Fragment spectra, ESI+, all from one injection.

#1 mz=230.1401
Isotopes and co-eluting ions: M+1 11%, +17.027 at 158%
50.966	1
68.911	1
114.132	2
124.087	3	C6H10N3+
141.001	1
148.087	8	C8H10N3+
173.960	1
189.114	3	C10H13N4+
215.750	2
230.140	100	C12H16N5+ precursor
What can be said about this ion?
Ion formula C12H16N5+; adduct and structure open. Class: Diazines. This scan alone may not settle the call. Estimated probability 0.98. RT 990 s. Collision energy 35.

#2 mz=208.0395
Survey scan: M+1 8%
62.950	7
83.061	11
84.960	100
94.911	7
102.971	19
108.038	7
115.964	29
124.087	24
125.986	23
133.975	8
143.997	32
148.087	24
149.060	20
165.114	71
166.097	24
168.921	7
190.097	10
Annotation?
Unknown. RT 993 s. Collision energy 35.

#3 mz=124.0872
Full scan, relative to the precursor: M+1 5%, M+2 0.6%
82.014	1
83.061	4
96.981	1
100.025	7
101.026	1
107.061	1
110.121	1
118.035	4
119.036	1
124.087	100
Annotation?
Ion formula C6H10N3+; adduct and structure open. RT 1002 s. Collision energy 35.

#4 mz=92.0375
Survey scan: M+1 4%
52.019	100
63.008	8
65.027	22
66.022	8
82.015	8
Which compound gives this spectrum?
Precursor loses HCN to 65.027. RT 981 s. Collision energy 35.

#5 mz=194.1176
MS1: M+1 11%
58.066	13	C3H8N+
135.044	37	C8H7O2+
176.071	2
194.118	100	C11H16NO2+ precursor
What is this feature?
[M]+ of C11H16NO2; best candidate, uncertain: (4-carboxyphenyl)methyl-trimethylazanium, C[N+](C)(C)Cc1ccc(C(=O)O)cc1. Estimated probability 0.57. RT 1004 s. Collision energy 35.
Possible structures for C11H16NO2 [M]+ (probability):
  0.57 (4-carboxyphenyl)methyl-trimethylazanium, C[N+](C)(C)Cc1ccc(C(=O)O)cc1
  0.06 (3-carboxyphenyl)methyl-trimethylazanium, C[N+](C)(C)Cc1cccc(C(=O)O)c1
  0.37 other

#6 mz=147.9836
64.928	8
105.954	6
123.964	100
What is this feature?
Reads as inorganic or metal-containing ion. Estimated probability 0.80. RT 1003 s. Collision energy 35.

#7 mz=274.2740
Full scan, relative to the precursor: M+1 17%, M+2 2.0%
57.071	2	C4H9+
70.066	1	C4H8N+
71.086	2	C5H11+
72.934	1
80.948	6
88.076	3	C4H10NO+
90.965	1
92.059	1
94.967	1
106.087	5	C4H12NO2+
245.789	1
256.263	6	C16H34NO+
274.274	100	C16H36NO2+ precursor
Best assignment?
[M+H]+ of C16H35NO2; a weak lead is Lauryldiethanolamine, CCCCCCCCCCCCN(CCO)CCO or something close to it. Estimated probability 0.57. RT 986 s. Collision energy 35.
Possible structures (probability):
  0.33 Lauryldiethanolamine, CCCCCCCCCCCCN(CCO)CCO as [M+H]+
  0.08 Palmitic acid, CCCCCCCCCCCCCCCC(=O)O as [M+NH4]+
  0.59 other

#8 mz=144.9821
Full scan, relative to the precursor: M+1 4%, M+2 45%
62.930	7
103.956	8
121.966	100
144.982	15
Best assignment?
Reads as inorganic or metal-containing ion. Estimated probability 0.80. RT 1003 s. Collision energy 35.

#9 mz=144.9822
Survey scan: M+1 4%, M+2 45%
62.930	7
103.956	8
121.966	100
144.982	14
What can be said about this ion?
Reads as inorganic or metal-containing ion. Estimated probability 0.80. RT 982 s. Collision energy 35.

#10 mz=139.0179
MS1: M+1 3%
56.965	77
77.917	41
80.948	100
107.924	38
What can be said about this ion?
Reads as inorganic or metal-containing ion. Estimated probability 0.65. RT 989 s. Collision energy 35.

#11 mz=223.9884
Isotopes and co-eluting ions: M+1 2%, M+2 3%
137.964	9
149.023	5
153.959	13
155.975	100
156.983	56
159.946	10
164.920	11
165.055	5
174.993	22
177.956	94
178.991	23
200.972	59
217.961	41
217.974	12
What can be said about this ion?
Reads as inorganic or metal-containing ion. Estimated probability 0.80. RT 996 s. Collision energy 35.

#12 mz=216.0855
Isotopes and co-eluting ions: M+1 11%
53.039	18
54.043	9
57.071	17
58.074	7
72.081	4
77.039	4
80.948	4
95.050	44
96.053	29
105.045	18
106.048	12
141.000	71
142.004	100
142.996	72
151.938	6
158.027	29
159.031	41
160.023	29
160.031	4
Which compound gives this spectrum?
Precursor loses C4H8 to 160.023. RT 1001 s. Collision energy 35.

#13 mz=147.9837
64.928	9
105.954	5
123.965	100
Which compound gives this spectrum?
Reads as inorganic or metal-containing ion. Estimated probability 0.80. RT 983 s. Collision energy 35.

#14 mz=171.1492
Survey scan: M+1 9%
55.055	3	C4H7+
67.025	2
72.045	35	C3H6NO+
83.038	2
83.086	10	C6H11+
88.953	6
89.071	65	C3H9N2O+
92.050	5	C6H6N+
93.058	3
95.049	3
128.951	3
141.001	3
147.945	3
171.149	100	C9H19N2O+ precursor
What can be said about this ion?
[M+H]+ of C9H18N2O; best candidate, uncertain: 3-Cyclohexyl-1,1-dimethylurea, CN(C)C(=O)NC1CCCCC1. Estimated probability 0.65. RT 990 s. Collision energy 35.
Possible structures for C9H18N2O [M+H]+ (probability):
  0.65 3-Cyclohexyl-1,1-dimethylurea, CN(C)C(=O)NC1CCCCC1
  0.35 other

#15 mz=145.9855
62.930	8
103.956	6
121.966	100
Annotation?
Reads as inorganic or metal-containing ion. Estimated probability 0.80. RT 985 s. Collision energy 35.

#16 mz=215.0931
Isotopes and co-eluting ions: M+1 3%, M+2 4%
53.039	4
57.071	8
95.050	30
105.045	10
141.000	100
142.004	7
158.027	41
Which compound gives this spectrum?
Unassigned. RT 975 s. Collision energy 35.

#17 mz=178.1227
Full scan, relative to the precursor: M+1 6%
52.978	2
58.066	15	C3H8N+
73.065	2	C4H9O+
74.911	2
83.941	2
88.022	12
88.117	2
91.055	5	C7H7+
119.049	39	C8H7O+
149.023	25
150.026	2
178.123	100	C11H16NO+ precursor
What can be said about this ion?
Likely formula C11H16NO ([M]+, ion C11H16NO+). Estimated probability 0.88. RT 998 s. Collision energy 35.
Possible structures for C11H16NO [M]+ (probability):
  0.30 (2-formylphenyl)methyl-trimethylazanium, C[N+](C)(C)Cc1ccccc1C=O
  0.25 (3-formylphenyl)methyl-trimethylazanium, C[N+](C)(C)Cc1cccc(C=O)c1
  0.09 trimethyl(phenacyl)azanium, C[N+](C)(C)CC(=O)c1ccccc1
  0.36 other

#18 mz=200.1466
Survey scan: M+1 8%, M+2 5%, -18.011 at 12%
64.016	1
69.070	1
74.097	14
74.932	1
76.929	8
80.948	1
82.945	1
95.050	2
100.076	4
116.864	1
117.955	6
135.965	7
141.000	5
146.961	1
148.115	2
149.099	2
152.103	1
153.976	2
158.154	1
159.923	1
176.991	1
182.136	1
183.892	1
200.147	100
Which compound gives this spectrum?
Unassigned. RT 997 s. Collision energy 35.

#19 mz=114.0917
69.012	2
69.071	2	C5H9+
72.938	3
79.055	3	C6H7+
96.081	6	C6H10N+
97.065	2	C6H9O+
98.925	2
114.092	100	C6H12NO+ precursor
What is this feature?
[M+H]+ of C6H11NO; best candidate, uncertain: Caprolactam, OC1=NCCCCC1. Estimated probability 0.51. The spectrum may be mixed. RT 979 s. Collision energy 35.
Possible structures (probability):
  0.51 Caprolactam, OC1=NCCCCC1 as [M+H]+
  0.06 Aminocaproic acid, NCCCCCC(=O)O as [M+H-H2O]+
  0.43 other

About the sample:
Acquired on: Thermo Q Exactive HF hybrid Orbitrap
Run type: pooled QC
This injection: material: Phytoplankton
Data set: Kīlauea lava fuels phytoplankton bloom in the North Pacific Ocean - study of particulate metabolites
